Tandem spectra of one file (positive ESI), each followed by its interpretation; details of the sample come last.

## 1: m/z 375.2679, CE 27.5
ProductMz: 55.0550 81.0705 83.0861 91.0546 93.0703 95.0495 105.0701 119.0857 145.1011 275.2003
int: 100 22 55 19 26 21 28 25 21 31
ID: Low-mass fragments fit 145.1011 C11H13+, 119.0857 C9H11+, 105.0701 C8H9+, 95.0495 C6H7O+, 93.0703 C7H9+, 91.0546 C7H7+, 83.0861 C6H11+, 81.0705 C6H9+. Commonly read as 91.0546 (benzyl or tropylium), though other structures fit.

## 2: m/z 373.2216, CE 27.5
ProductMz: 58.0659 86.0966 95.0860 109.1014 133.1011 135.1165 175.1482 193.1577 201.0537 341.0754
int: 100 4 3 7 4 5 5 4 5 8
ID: Low-mass fragments fit 135.1165 C10H15+, 109.1014 C8H13+, 58.0659 C3H8N+.

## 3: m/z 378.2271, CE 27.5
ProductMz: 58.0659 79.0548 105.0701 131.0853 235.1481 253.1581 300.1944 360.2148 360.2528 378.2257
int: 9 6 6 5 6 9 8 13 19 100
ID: Ion C21H32NO5+, likely [M+H]+ of C21H31NO5; structure open. (p = 0.84).
Fragment ions: 378.2257 C21H32NO5+ precursor; 253.1581 C18H21O+ loss of C3H11NO4; 235.1481 C18H19+ loss of C3H13NO5; 131.0853 C10H11+; 105.0701 C8H9+; 79.0548 C6H7+; 58.0659 C3H8N+

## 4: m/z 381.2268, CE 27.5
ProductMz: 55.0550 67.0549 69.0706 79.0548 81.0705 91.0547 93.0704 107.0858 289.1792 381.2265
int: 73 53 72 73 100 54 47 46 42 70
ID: Ion formula probably C21H33O6+. (p = 0.78).
Fragment ions: 381.2265 C21H33O6+ precursor; 289.1792 C18H25O3+ loss of C3H8O3; 107.0858 C8H11+; 93.0704 C7H9+; 91.0547 C7H7+; 81.0705 C6H9+; 79.0548 C6H7+; 69.0706 C5H9+; 67.0549 C5H7+; 55.0550 C4H7+

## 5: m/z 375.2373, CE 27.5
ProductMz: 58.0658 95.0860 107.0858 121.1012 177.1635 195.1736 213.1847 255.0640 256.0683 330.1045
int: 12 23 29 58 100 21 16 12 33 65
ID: Tentatively Tsangane L 3-glucoside, CC1=C(CCC(C)O)C(C)(C)CC(OC2OC(CO)C(O)C(O)C2O)C1 or a related isomer (C19H34O7, [M+H]+). Class: Prenol lipids. (p = 0.60).
Ranked candidates for C19H34O7 [M+H]+: Tsangane L 3-glucoside, CC1=C(CCC(C)O)C(C)(C)CC(OC2OC(CO)C(O)C(O)C2O)C1 (31%); CC1=C(CCC(C)OC2OC(CO)C(O)C(O)C2O)C(C)(C)CC(O)C1 (12%); something else (57%)
Fragment ions: 213.1847 C13H25O2+ loss of C6H10O5; 195.1736 C13H23O+ loss of C6H12O6; 177.1635 C13H21+ loss of C6H14O7; 121.1012 C9H13+; 107.0858 C8H11+; 95.0860 C7H11+

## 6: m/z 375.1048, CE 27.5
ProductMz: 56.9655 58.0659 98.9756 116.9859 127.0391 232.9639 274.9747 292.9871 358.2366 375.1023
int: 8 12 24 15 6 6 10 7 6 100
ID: Low-mass fragments fit 127.0391 C6H7O3+, 58.0659 C3H8N+.

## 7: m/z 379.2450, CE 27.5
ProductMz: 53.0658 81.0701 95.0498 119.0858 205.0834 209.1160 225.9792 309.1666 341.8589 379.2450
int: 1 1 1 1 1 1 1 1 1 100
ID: Ion formula probably C20H36NaO5+. (p = 0.64).
Fragment ions: 379.2450 C20H36NaO5+ precursor; 309.1666 C15H26NaO5+ loss of C5H10; 209.1160 C10H18NaO3+ loss of C10H18O2; 205.0834 C10H14NaO3+ loss of C10H22O2; 119.0858 C9H11+; 95.0498 C6H7O+; 81.0701 C6H9+

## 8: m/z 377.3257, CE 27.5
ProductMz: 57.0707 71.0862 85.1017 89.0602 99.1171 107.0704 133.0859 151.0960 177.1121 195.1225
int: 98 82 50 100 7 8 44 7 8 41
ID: Tentatively 2-[2-[2-(2-tridecoxyethoxy)ethoxy]ethoxy]ethanol, CCCCCCCCCCCCCOCCOCCOCCOCCO or a related isomer (C21H44O5, [M+H]+). (p = 0.58).
Ranked candidates for C21H44O5 [M+H]+: 2-[2-[2-(2-tridecoxyethoxy)ethoxy]ethoxy]ethanol, CCCCCCCCCCCCCOCCOCCOCCOCCO (58%); something else (42%)
Fragment ions: 195.1225 C8H19O5+ loss of C13H26; 151.0960 C6H15O4+; 107.0704 C4H11O3+; 99.1171 C7H15+; 85.1017 C6H13+; 71.0862 C5H11+; 57.0707 C4H9+

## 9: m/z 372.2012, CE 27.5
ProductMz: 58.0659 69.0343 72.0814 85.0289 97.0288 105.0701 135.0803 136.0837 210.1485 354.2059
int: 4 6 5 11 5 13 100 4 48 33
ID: Losses from the precursor: C6H10O5 to 210.1485. Low-mass fragments fit 105.0701 C8H9+, 97.0288 C5H5O2+, 85.0289 C4H5O2+, 69.0343 C4H5O+.

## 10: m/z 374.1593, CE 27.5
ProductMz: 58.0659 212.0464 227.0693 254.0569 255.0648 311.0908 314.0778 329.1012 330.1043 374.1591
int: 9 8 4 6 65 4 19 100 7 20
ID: Ion formula probably C20H24NO6+. (p = 0.83).
Fragment ions: 374.1591 C20H24NO6+ precursor; 329.1012 C18H17O6+ loss of C2H7N; 314.0778 C17H14O6+•; 255.0648 C15H11O4+ loss of C5H13NO2; 58.0659 C3H8N+

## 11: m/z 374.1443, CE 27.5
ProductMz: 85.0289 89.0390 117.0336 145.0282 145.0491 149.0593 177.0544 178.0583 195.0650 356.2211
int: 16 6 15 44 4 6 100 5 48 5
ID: Tentatively COc1cc(C=CC(=O)O)ccc1OC1OC(CO)C(O)C(O)C1O or a related isomer (C16H20O9, [M+NH4]+). Class: Organooxygen compounds. (p = 0.61).
Ranked candidates for C16H20O9 [M+NH4]+: COc1cc(C=CC(=O)O)ccc1OC1OC(CO)C(O)C(O)C1O (61%); Feruloyl Hexoside, COc1cc(C=CC(=O)OC2OC(CO)C(O)C(O)C2O)ccc1O (12%); something else (27%)
Fragment ions: 195.0650 C10H11O4+ loss of C6H13NO5; 177.0544 C10H9O3+ loss of C6H15NO6; 149.0593 C9H9O2+; 145.0491 C6H9O4+; 145.0282 C9H5O2+; 117.0336 C8H5O+; 89.0390 C7H5+; 85.0289 C4H5O2+

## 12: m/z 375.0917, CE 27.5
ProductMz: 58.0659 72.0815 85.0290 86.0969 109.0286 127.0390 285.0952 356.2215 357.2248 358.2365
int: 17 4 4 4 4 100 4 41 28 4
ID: Ion C15H19O11+, likely [M+H]+ of C15H18O11; structure open. (p = 0.86).
Ranked candidates for C15H18O11 [M+H]+: Cc1occc(=O)c1OC1OC(COC(=O)CC(=O)O)C(O)C(O)C1O (in silico) (10%); something else (90%)
Fragment ions: 127.0390 C6H7O3+

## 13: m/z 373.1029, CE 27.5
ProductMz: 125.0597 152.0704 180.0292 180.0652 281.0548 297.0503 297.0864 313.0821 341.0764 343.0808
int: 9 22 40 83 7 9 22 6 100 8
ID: Ion formula probably C18H17N2O7+. (p = 0.58).
Fragment ions: 341.0764 C17H13N2O6+ loss of CH4O; 313.0821 C16H13N2O5+ loss of C2H4O2; 297.0864 C16H13N2O4+ loss of C2H4O3; 297.0503 C15H9N2O5+ loss of C3H8O2; 281.0548 C15H9N2O4+ loss of C3H8O3; 180.0652 C9H10NO3+ loss of C9H7NO4; 180.0292 C8H6NO4+ loss of C10H11NO3; 152.0704 C8H10NO2+; 125.0597 C7H9O2+

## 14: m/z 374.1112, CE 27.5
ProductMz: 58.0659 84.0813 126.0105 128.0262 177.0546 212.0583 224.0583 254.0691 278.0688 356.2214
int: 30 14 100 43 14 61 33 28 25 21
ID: Losses from the precursor: C6H10O5 to 212.0583. Low-mass fragments fit 84.0813 C5H10N+. Ranked ion formulas (unconfirmed): C15H21ClN3O6+ (score 0.12, explains 88%); C14H21N3O7P+ (score 0.10, explains 88%).

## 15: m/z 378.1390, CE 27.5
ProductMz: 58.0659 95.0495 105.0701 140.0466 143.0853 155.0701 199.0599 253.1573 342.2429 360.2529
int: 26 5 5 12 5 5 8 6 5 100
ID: Low-mass fragments fit 105.0701 C8H9+, 58.0659 C3H8N+.

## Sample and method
Study organism: Aconitum carmichaelii
MS platform: Q Exactive
Project: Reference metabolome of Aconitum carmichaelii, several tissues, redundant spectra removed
